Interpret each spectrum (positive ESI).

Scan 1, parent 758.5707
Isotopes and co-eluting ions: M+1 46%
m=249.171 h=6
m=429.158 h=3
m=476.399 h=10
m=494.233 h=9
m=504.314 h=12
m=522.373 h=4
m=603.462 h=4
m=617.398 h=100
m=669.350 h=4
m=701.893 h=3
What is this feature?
Ion formula probably C42H81NO8P+. This scan alone may not settle the call. Much of the strong signal is not assigned to this ion. It comes off at 49.6 min. Collision energy 35.

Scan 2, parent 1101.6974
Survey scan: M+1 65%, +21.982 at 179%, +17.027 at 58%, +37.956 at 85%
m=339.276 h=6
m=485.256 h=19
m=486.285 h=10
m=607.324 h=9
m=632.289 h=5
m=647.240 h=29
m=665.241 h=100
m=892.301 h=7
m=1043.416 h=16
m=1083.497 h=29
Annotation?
Main product ions: 665.241 C33H37N4O11+, 339.276 C18H35N4O2+. [M+H]+ of C60H92N8O11; a weak lead is Aureobasidin A, CCC(C)C1NC(=O)C2CCCN2C(=O)C(Cc2ccccc2)N(C)C(=O)C(Cc2ccccc2)NC(=O)C(C(C)C)N(C)C(=O)C(C(C)CC)OC(=O)C(C(C)(C)O)N(C)C(=O)C(CC(C)C)NC(=O)C(C(C)C)N(C)C1=O or something close to it. It comes off at 48.9 min. Collision energy 35.

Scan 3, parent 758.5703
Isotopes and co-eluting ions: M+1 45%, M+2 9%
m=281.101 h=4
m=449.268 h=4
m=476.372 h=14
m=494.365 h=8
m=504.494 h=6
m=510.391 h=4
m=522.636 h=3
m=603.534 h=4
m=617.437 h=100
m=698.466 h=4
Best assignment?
Ion formula probably C42H81NO8P+. It comes off at 49.3 min. Collision energy 35.

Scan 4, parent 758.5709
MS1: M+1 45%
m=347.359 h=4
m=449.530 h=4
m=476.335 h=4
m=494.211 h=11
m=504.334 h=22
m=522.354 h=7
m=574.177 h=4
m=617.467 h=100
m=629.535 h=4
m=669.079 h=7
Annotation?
Ion formula probably C42H81NO8P+. This scan alone may not settle the call. Much of the strong signal is not assigned to this ion. It comes off at 49.5 min. Collision energy 35.

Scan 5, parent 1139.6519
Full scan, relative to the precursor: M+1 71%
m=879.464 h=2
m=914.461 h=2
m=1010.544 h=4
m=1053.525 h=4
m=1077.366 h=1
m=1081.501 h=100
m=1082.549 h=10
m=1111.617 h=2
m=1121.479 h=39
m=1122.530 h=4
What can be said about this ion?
Ion formula probably C60H92KN8O11+. This ion alone may not settle the call. Much of the strong signal is not assigned to this ion. It comes off at 49.7 min. Collision energy 35.

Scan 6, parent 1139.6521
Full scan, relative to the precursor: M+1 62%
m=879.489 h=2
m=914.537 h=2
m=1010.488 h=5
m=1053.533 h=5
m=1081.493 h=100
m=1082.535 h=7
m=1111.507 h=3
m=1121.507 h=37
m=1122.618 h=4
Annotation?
Ion formula probably C60H92KN8O11+. This ion alone may not settle the call. Much of the strong signal is not assigned to this ion. It comes off at 49.6 min. Collision energy 35.

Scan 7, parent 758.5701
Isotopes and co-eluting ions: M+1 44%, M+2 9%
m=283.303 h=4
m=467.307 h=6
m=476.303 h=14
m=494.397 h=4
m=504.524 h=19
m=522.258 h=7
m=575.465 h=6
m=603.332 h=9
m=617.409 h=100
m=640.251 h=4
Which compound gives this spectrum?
Ion formula probably C42H81NO8P+. This scan alone may not settle the call. It comes off at 49.3 min. Collision energy 35.

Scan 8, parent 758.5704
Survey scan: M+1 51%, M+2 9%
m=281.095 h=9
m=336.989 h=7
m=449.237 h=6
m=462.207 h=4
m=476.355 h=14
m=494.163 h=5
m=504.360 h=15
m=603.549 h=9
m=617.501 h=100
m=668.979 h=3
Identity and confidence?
Ion formula probably C42H81NO8P+. This scan alone may not settle the call. It comes off at 49.4 min. Collision energy 35.

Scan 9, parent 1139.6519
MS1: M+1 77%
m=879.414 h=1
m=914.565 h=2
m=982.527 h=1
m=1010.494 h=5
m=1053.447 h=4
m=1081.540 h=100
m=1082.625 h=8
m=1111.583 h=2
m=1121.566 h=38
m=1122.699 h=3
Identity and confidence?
Ion formula probably C60H92KN8O11+. This ion alone may not settle the call. Much of the strong signal is not assigned to this ion. It comes off at 49.7 min. Collision energy 35.

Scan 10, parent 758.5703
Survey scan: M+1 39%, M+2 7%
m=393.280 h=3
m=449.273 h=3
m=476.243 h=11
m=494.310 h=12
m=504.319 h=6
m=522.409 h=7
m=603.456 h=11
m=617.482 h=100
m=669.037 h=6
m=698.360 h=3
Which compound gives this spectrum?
Ion formula probably C42H81NO8P+. This scan alone may not settle the call. It comes off at 49.4 min. Collision energy 35.

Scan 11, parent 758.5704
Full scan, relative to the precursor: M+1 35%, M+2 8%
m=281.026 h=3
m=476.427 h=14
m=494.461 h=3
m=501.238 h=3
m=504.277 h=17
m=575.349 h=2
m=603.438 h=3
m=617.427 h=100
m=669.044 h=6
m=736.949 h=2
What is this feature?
Ion formula probably C42H81NO8P+. This scan alone may not settle the call. Much of the strong signal is not assigned to this ion. It comes off at 49.6 min. Collision energy 35.

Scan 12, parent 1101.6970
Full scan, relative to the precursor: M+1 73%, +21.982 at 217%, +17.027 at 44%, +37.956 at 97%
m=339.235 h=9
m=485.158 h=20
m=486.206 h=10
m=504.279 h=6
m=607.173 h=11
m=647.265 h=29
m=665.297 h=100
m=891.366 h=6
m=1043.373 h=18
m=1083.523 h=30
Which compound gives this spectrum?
[M+H]+ of C60H92N8O11; a weak lead is Aureobasidin A, CCC(C)C1NC(=O)C2CCCN2C(=O)C(Cc2ccccc2)N(C)C(=O)C(Cc2ccccc2)NC(=O)C(C(C)C)N(C)C(=O)C(C(C)CC)OC(=O)C(C(C)(C)O)N(C)C(=O)C(CC(C)C)NC(=O)C(C(C)C)N(C)C1=O or something close to it. It comes off at 49.0 min. Collision energy 35.
Candidates for C60H92N8O11 [M+H]+, with the chance of each: 0.56 Aureobasidin A, CCC(C)C1NC(=O)C2CCCN2C(=O)C(Cc2ccccc2)N(C)C(=O)C(Cc2ccccc2)NC(=O)C(C(C)C)N(C)C(=O)C(C(C)CC)OC(=O)C(C(C)(C)O)N(C)C(=O)C(CC(C)C)NC(=O)C(C(C)C)N(C)C1=O | 0.44 something else

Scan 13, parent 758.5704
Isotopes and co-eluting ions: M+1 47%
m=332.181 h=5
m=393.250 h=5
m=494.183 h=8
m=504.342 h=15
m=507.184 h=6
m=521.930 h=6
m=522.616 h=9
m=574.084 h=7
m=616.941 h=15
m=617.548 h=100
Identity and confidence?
Neutral losses: C2H8NO4P to 617.548. Fragments: 617.548 C40H73O4+, 504.342 C26H51NO6P+. Ion formula probably C42H81NO8P+. It comes off at 49.5 min. Collision energy 35.

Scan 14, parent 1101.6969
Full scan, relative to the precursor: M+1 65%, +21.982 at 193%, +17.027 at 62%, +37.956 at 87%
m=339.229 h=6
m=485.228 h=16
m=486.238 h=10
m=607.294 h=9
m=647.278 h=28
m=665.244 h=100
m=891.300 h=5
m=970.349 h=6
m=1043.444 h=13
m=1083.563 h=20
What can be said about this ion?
[M+H]+ of C60H92N8O11; a weak lead is Aureobasidin A, CCC(C)C1NC(=O)C2CCCN2C(=O)C(Cc2ccccc2)N(C)C(=O)C(Cc2ccccc2)NC(=O)C(C(C)C)N(C)C(=O)C(C(C)CC)OC(=O)C(C(C)(C)O)N(C)C(=O)C(CC(C)C)NC(=O)C(C(C)C)N(C)C1=O or something close to it. It comes off at 48.8 min. Collision energy 35.
Candidates for C60H92N8O11 [M+H]+, with the chance of each: 0.56 Aureobasidin A, CCC(C)C1NC(=O)C2CCCN2C(=O)C(Cc2ccccc2)N(C)C(=O)C(Cc2ccccc2)NC(=O)C(C(C)C)N(C)C(=O)C(C(C)CC)OC(=O)C(C(C)(C)O)N(C)C(=O)C(CC(C)C)NC(=O)C(C(C)C)N(C)C1=O | 0.44 something else

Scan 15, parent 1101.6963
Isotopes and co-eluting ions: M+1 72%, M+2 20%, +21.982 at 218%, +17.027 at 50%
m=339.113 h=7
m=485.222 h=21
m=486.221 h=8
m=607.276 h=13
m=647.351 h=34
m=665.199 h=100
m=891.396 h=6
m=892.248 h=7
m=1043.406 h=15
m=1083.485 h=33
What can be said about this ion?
[M+H]+ of C60H92N8O11; a weak lead is Aureobasidin A, CCC(C)C1NC(=O)C2CCCN2C(=O)C(Cc2ccccc2)N(C)C(=O)C(Cc2ccccc2)NC(=O)C(C(C)C)N(C)C(=O)C(C(C)CC)OC(=O)C(C(C)(C)O)N(C)C(=O)C(CC(C)C)NC(=O)C(C(C)C)N(C)C1=O or something close to it. This scan alone may not settle the call. It comes off at 49.7 min. Collision energy 35.
Candidates for C60H92N8O11 [M+H]+, with the chance of each: 0.52 Aureobasidin A, CCC(C)C1NC(=O)C2CCCN2C(=O)C(Cc2ccccc2)N(C)C(=O)C(Cc2ccccc2)NC(=O)C(C(C)C)N(C)C(=O)C(C(C)CC)OC(=O)C(C(C)(C)O)N(C)C(=O)C(CC(C)C)NC(=O)C(C(C)C)N(C)C1=O | 0.03 CCC(C)C1OC(=O)C(C(C)(C)O)N(C)C(=O)C(CC(C)C)NC(=O)C(C(C)C)N(C)C(=O)C(CC(C)C)NC(=O)C2CCCN2C(=O)C(Cc2ccccc2)N(C)C(=O)C(Cc2ccccc2)NC(=O)C(C(C)C)N(C)C1=O | 0.45 something else

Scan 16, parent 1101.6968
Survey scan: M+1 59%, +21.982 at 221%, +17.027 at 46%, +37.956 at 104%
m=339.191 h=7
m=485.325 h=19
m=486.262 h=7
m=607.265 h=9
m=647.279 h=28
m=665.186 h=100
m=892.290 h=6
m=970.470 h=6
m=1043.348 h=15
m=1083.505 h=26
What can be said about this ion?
Ion formula probably C60H93N8O11+. This scan alone may not settle the call. Much of the strong signal is not assigned to this ion. It comes off at 49.7 min. Collision energy 35.

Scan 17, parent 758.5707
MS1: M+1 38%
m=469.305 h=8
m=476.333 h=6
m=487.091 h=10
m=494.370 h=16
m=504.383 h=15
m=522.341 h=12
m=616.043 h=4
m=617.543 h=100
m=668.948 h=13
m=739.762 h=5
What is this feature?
Fragments: 504.383 C27H55NO5P+, 469.305 C26H46O5P+. Ion formula probably C42H81NO8P+. Class: Glycerophospholipids. It comes off at 49.5 min. Collision energy 35.

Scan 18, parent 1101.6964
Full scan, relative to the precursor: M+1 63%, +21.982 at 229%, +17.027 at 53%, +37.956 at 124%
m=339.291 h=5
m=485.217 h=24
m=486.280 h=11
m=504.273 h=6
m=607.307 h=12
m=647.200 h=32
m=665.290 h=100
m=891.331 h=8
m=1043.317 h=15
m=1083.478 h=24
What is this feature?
[M+H]+ of C60H92N8O11; a weak lead is Aureobasidin A, CCC(C)C1NC(=O)C2CCCN2C(=O)C(Cc2ccccc2)N(C)C(=O)C(Cc2ccccc2)NC(=O)C(C(C)C)N(C)C(=O)C(C(C)CC)OC(=O)C(C(C)(C)O)N(C)C(=O)C(CC(C)C)NC(=O)C(C(C)C)N(C)C1=O or something close to it. This scan alone may not settle the call. It comes off at 49.6 min. Collision energy 35.
Candidates for C60H92N8O11 [M+H]+, with the chance of each: 0.52 Aureobasidin A, CCC(C)C1NC(=O)C2CCCN2C(=O)C(Cc2ccccc2)N(C)C(=O)C(Cc2ccccc2)NC(=O)C(C(C)C)N(C)C(=O)C(C(C)CC)OC(=O)C(C(C)(C)O)N(C)C(=O)C(CC(C)C)NC(=O)C(C(C)C)N(C)C1=O | 0.03 CCC(C)C1OC(=O)C(C(C)(C)O)N(C)C(=O)C(CC(C)C)NC(=O)C(C(C)C)N(C)C(=O)C(CC(C)C)NC(=O)C2CCCN2C(=O)C(Cc2ccccc2)N(C)C(=O)C(Cc2ccccc2)NC(=O)C(C(C)C)N(C)C1=O | 0.45 something else

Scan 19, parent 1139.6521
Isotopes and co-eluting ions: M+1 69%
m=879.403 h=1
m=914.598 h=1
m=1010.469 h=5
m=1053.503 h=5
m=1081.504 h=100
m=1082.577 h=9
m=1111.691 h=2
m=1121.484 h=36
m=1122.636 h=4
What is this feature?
Ion formula probably C60H92KN8O11+. This ion alone may not settle the call. Much of the strong signal is not assigned to this ion. It comes off at 49.6 min. Collision energy 35.

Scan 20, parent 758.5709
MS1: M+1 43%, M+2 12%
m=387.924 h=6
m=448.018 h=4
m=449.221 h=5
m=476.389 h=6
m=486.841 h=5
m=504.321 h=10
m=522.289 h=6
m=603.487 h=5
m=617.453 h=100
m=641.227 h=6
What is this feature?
Ion formula probably C42H81NO8P+. This scan alone may not settle the call. It comes off at 49.6 min. Collision energy 35.

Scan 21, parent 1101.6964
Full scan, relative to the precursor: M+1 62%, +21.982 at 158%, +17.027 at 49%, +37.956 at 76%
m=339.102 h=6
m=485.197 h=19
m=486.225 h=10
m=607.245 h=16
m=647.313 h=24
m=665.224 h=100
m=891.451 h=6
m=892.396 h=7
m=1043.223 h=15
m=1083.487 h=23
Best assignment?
[M+H]+ of C60H92N8O11; a weak lead is Aureobasidin A, CCC(C)C1NC(=O)C2CCCN2C(=O)C(Cc2ccccc2)N(C)C(=O)C(Cc2ccccc2)NC(=O)C(C(C)C)N(C)C(=O)C(C(C)CC)OC(=O)C(C(C)(C)O)N(C)C(=O)C(CC(C)C)NC(=O)C(C(C)C)N(C)C1=O or something close to it. This scan alone may not settle the call. It comes off at 48.9 min. Collision energy 35.
Candidates for C60H92N8O11 [M+H]+, with the chance of each: 0.52 Aureobasidin A, CCC(C)C1NC(=O)C2CCCN2C(=O)C(Cc2ccccc2)N(C)C(=O)C(Cc2ccccc2)NC(=O)C(C(C)C)N(C)C(=O)C(C(C)CC)OC(=O)C(C(C)(C)O)N(C)C(=O)C(CC(C)C)NC(=O)C(C(C)C)N(C)C1=O | 0.03 CCC(C)C1OC(=O)C(C(C)(C)O)N(C)C(=O)C(CC(C)C)NC(=O)C(C(C)C)N(C)C(=O)C(CC(C)C)NC(=O)C2CCCN2C(=O)C(Cc2ccccc2)N(C)C(=O)C(Cc2ccccc2)NC(=O)C(C(C)C)N(C)C1=O | 0.45 something else

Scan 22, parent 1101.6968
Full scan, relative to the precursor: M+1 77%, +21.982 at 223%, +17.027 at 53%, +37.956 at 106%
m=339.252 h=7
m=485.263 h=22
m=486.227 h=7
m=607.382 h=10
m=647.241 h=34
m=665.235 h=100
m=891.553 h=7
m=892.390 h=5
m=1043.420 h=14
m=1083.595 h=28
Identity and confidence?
[M+H]+ of C60H92N8O11; a weak lead is Aureobasidin A, CCC(C)C1NC(=O)C2CCCN2C(=O)C(Cc2ccccc2)N(C)C(=O)C(Cc2ccccc2)NC(=O)C(C(C)C)N(C)C(=O)C(C(C)CC)OC(=O)C(C(C)(C)O)N(C)C(=O)C(CC(C)C)NC(=O)C(C(C)C)N(C)C1=O or something close to it. This scan alone may not settle the call. It comes off at 49.5 min. Collision energy 35.
Candidates for C60H92N8O11 [M+H]+, with the chance of each: 0.52 Aureobasidin A, CCC(C)C1NC(=O)C2CCCN2C(=O)C(Cc2ccccc2)N(C)C(=O)C(Cc2ccccc2)NC(=O)C(C(C)C)N(C)C(=O)C(C(C)CC)OC(=O)C(C(C)(C)O)N(C)C(=O)C(CC(C)C)NC(=O)C(C(C)C)N(C)C1=O | 0.03 CCC(C)C1OC(=O)C(C(C)(C)O)N(C)C(=O)C(CC(C)C)NC(=O)C(C(C)C)N(C)C(=O)C(CC(C)C)NC(=O)C2CCCN2C(=O)C(Cc2ccccc2)N(C)C(=O)C(Cc2ccccc2)NC(=O)C(C(C)C)N(C)C1=O | 0.45 something else

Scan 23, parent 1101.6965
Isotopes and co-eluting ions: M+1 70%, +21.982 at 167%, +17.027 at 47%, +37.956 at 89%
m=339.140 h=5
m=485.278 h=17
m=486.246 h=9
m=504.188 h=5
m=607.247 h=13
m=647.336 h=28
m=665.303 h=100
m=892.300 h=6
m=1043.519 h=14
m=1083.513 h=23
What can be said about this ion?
[M+H]+ of C60H92N8O11; a weak lead is Aureobasidin A, CCC(C)C1NC(=O)C2CCCN2C(=O)C(Cc2ccccc2)N(C)C(=O)C(Cc2ccccc2)NC(=O)C(C(C)C)N(C)C(=O)C(C(C)CC)OC(=O)C(C(C)(C)O)N(C)C(=O)C(CC(C)C)NC(=O)C(C(C)C)N(C)C1=O or something close to it. It comes off at 49.0 min. Collision energy 35.
Candidates for C60H92N8O11 [M+H]+, with the chance of each: 0.36 Aureobasidin A, CCC(C)C1NC(=O)C2CCCN2C(=O)C(Cc2ccccc2)N(C)C(=O)C(Cc2ccccc2)NC(=O)C(C(C)C)N(C)C(=O)C(C(C)CC)OC(=O)C(C(C)(C)O)N(C)C(=O)C(CC(C)C)NC(=O)C(C(C)C)N(C)C1=O | 0.04 CCC(C)C1OC(=O)C(C(C)(C)O)N(C)C(=O)C(CC(C)C)NC(=O)C(C(C)C)N(C)C(=O)C(CC(C)C)NC(=O)C2CCCN2C(=O)C(Cc2ccccc2)N(C)C(=O)C(Cc2ccccc2)NC(=O)C(C(C)C)N(C)C1=O | 0.60 something else

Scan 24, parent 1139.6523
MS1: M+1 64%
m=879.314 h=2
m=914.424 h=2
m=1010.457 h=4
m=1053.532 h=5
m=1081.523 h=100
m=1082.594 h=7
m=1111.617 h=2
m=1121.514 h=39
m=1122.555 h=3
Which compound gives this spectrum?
Ion formula probably C60H92KN8O11+. This ion alone may not settle the call. Much of the strong signal is not assigned to this ion. It comes off at 49.6 min. Collision energy 35.

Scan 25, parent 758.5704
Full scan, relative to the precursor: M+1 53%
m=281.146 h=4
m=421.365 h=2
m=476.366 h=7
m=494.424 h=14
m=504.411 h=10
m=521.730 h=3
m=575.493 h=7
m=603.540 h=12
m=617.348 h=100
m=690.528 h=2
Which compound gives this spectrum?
Ion formula probably C42H81NO8P+. This scan alone may not settle the call. Much of the strong signal is not assigned to this ion. It comes off at 49.3 min. Collision energy 35.

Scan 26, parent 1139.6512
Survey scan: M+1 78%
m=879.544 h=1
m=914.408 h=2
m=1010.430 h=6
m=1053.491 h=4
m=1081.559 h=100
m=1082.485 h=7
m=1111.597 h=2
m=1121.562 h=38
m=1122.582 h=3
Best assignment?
Ion formula probably C60H92KN8O11+. This ion alone may not settle the call. Much of the strong signal is not assigned to this ion. It comes off at 49.6 min. Collision energy 35.

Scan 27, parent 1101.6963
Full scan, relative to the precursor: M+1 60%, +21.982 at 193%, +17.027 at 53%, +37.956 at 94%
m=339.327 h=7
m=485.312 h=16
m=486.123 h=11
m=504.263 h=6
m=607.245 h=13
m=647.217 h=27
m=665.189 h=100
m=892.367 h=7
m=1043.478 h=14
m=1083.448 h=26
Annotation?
[M+H]+ of C60H92N8O11; a weak lead is Aureobasidin A, CCC(C)C1NC(=O)C2CCCN2C(=O)C(Cc2ccccc2)N(C)C(=O)C(Cc2ccccc2)NC(=O)C(C(C)C)N(C)C(=O)C(C(C)CC)OC(=O)C(C(C)(C)O)N(C)C(=O)C(CC(C)C)NC(=O)C(C(C)C)N(C)C1=O or something close to it. This scan alone may not settle the call. It comes off at 48.9 min. Collision energy 35.
Candidates for C60H92N8O11 [M+H]+, with the chance of each: 0.52 Aureobasidin A, CCC(C)C1NC(=O)C2CCCN2C(=O)C(Cc2ccccc2)N(C)C(=O)C(Cc2ccccc2)NC(=O)C(C(C)C)N(C)C(=O)C(C(C)CC)OC(=O)C(C(C)(C)O)N(C)C(=O)C(CC(C)C)NC(=O)C(C(C)C)N(C)C1=O | 0.03 CCC(C)C1OC(=O)C(C(C)(C)O)N(C)C(=O)C(CC(C)C)NC(=O)C(C(C)C)N(C)C(=O)C(CC(C)C)NC(=O)C2CCCN2C(=O)C(Cc2ccccc2)N(C)C(=O)C(Cc2ccccc2)NC(=O)C(C(C)C)N(C)C1=O | 0.45 something else

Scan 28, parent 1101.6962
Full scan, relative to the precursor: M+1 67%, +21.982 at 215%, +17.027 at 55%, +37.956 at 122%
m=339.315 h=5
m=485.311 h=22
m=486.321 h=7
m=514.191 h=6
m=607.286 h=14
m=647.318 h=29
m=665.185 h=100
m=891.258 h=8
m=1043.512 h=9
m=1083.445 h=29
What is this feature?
Ion formula probably C60H93N8O11+. This scan alone may not settle the call. Much of the strong signal is not assigned to this ion. It comes off at 49.7 min. Collision energy 35.

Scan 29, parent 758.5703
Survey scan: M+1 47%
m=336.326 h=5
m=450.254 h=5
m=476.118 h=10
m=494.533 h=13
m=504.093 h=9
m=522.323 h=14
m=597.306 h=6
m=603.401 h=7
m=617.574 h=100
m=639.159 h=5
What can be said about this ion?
Ion formula probably C42H81NO8P+. It comes off at 48.8 min. Collision energy 35.

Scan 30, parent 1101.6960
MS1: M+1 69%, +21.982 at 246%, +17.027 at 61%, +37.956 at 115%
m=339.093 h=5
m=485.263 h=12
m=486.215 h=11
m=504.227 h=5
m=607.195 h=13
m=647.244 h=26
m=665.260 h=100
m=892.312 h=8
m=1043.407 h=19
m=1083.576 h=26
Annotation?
[M+H]+ of C60H92N8O11; a weak lead is Aureobasidin A, CCC(C)C1NC(=O)C2CCCN2C(=O)C(Cc2ccccc2)N(C)C(=O)C(Cc2ccccc2)NC(=O)C(C(C)C)N(C)C(=O)C(C(C)CC)OC(=O)C(C(C)(C)O)N(C)C(=O)C(CC(C)C)NC(=O)C(C(C)C)N(C)C1=O or something close to it. It comes off at 49.4 min. Collision energy 35.
Candidates for C60H92N8O11 [M+H]+, with the chance of each: 0.32 Aureobasidin A, CCC(C)C1NC(=O)C2CCCN2C(=O)C(Cc2ccccc2)N(C)C(=O)C(Cc2ccccc2)NC(=O)C(C(C)C)N(C)C(=O)C(C(C)CC)OC(=O)C(C(C)(C)O)N(C)C(=O)C(CC(C)C)NC(=O)C(C(C)C)N(C)C1=O | 0.68 something else

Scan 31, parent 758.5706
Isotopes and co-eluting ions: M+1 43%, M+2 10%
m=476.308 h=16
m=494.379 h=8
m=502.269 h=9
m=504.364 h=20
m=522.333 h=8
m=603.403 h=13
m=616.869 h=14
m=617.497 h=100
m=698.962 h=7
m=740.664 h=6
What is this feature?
Ion formula probably C42H81NO8P+. It comes off at 49.0 min. Collision energy 35.

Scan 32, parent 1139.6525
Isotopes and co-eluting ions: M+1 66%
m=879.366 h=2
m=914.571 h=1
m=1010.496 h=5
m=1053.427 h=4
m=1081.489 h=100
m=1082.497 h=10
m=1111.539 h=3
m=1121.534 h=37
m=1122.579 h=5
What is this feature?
Ion formula probably C60H92KN8O11+. This ion alone may not settle the call. Much of the strong signal is not assigned to this ion. It comes off at 49.7 min. Collision energy 35.

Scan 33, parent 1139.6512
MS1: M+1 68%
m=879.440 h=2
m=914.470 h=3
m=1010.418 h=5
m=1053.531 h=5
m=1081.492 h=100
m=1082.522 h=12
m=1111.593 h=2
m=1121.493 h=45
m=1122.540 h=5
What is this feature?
Ion formula probably C60H92KN8O11+. This ion alone may not settle the call. Much of the strong signal is not assigned to this ion. It comes off at 49.5 min. Collision energy 35.

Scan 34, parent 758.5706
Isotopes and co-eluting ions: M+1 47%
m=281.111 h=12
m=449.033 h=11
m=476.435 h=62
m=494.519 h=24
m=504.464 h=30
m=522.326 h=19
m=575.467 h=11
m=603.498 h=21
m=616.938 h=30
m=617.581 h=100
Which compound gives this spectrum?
Ion formula probably C42H81NO8P+. It comes off at 48.9 min. Collision energy 35.

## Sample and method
Species named by the depositors: Spinacia oleracea
MS platform: LTQ-FT (Thermo Fisher Scientific)
Sample: cultivar: Wasesaradaakari; tissue: leaf; organism: Spinacia oleracea; treatment: UV cut film
